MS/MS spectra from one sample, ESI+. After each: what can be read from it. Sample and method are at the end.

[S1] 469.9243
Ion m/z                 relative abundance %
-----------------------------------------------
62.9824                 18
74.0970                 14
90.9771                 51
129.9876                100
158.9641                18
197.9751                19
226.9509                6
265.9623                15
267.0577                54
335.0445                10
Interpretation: Reads as inorganic or metal-containing ion. It comes off at 801 s.

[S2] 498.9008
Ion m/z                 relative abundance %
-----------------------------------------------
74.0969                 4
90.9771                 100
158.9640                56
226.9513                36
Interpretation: Reads as salt cluster ion (C7H3O10F6Na6+). It comes off at 774 s.

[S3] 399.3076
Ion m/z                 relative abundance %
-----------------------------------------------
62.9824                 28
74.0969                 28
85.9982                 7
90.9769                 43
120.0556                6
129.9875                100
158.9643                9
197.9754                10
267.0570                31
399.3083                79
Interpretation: Low-mass fragments fit 120.0556 C6H6N3+, 74.0969 C4H12N+. It comes off at 771 s.

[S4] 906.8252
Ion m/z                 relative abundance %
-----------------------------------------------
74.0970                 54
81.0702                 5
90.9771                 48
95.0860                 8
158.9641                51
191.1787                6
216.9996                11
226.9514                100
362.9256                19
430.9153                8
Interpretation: Low-mass fragments fit 95.0860 C7H11+, 74.0970 C4H12N+. It comes off at 769 s.

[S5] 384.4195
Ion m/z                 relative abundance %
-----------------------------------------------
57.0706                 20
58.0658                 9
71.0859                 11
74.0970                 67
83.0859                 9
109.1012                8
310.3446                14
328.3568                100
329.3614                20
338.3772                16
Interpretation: Ion formula probably C25H54NO+. It comes off at 772 s.

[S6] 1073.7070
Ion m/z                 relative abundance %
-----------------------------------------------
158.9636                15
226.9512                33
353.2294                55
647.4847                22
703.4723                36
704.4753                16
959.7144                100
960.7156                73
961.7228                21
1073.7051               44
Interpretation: No annotation. It comes off at 772 s.

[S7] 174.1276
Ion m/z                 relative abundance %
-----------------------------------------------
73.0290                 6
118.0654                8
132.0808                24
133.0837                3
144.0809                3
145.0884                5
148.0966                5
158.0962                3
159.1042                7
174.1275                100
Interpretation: [M+H]+ of C12H15N, probably 2,2,4-Trimethyl-1,2-dihydroquinoline, CC1=CC(C)(C)Nc2ccccc21. Class: Quinolines and derivatives. It comes off at 789 s.
Peak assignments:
  m/z 174.1275 precursor
  m/z 159.1042 C11H13N+•
  m/z 158.0962 C11H12N+ loss of CH4
  m/z 144.0809 C10H10N+ loss of C2H6
  m/z 132.0808 C9H10N+ loss of C3H6
  m/z 118.0654 C8H8N+ loss of C4H8
Structure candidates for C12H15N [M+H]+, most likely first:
  2,2,4-Trimethyl-1,2-dihydroquinoline, CC1=CC(C)(C)Nc2ccccc21: 0.73
  none of these: 0.27

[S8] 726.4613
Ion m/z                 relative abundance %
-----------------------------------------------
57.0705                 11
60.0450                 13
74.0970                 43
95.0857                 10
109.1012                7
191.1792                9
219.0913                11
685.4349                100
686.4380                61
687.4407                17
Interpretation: Low-mass fragments fit 109.1012 C8H13+, 95.0857 C7H11+, 74.0970 C4H12N+, 60.0450 C2H6NO+. It comes off at 785 s.

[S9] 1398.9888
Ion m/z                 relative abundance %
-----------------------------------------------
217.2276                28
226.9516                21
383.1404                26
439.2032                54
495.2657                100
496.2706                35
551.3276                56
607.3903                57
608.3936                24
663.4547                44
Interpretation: Not annotated. It comes off at 785 s.

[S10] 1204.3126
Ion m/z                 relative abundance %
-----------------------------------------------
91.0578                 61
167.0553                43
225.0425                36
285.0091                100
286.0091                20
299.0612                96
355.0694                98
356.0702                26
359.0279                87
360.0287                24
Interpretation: Reads as siloxane background ion. It comes off at 784 s.

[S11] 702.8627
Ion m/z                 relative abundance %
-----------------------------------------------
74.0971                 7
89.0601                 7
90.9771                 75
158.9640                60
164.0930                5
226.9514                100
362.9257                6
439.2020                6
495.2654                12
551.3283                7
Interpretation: Low-mass fragments fit 164.0930 C7H10N5+, 89.0601 C4H9O2+, 74.0971 C4H12N+. It comes off at 785 s.

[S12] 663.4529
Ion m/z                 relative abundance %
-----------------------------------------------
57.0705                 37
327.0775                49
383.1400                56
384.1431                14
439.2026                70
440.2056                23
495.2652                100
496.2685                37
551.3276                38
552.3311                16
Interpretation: Composition C42H64O4P+; not identified further. It comes off at 787 s.

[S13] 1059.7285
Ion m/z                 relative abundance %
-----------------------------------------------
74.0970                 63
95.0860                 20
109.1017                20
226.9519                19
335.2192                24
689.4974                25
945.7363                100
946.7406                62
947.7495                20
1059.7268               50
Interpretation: Low-mass fragments fit 109.1017 C8H13+, 95.0860 C7H11+, 74.0970 C4H12N+. It comes off at 773 s.

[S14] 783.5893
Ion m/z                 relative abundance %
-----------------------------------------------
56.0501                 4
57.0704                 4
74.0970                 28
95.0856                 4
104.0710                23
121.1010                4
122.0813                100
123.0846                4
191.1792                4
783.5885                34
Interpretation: Low-mass fragments fit 122.0813 C4H12NO3+, 104.0710 C4H10NO2+, 74.0970 C4H12N+. It comes off at 783 s.

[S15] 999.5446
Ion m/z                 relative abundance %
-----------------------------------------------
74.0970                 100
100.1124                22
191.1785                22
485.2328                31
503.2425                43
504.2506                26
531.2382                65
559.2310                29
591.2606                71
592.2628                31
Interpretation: Low-mass fragments fit 100.1124 C6H14N+, 74.0970 C4H12N+. It comes off at 775 s.

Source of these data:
Source given for the study: environmental samples
Instrument: Q Exactive HF
Preparation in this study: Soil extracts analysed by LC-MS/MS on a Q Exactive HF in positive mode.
Setting: forest
Material: forest soil
Method: positive mode LC-MS/MS, Q Exactive HF
Study: Tuebingen Forest Soil Meta-Metabolome
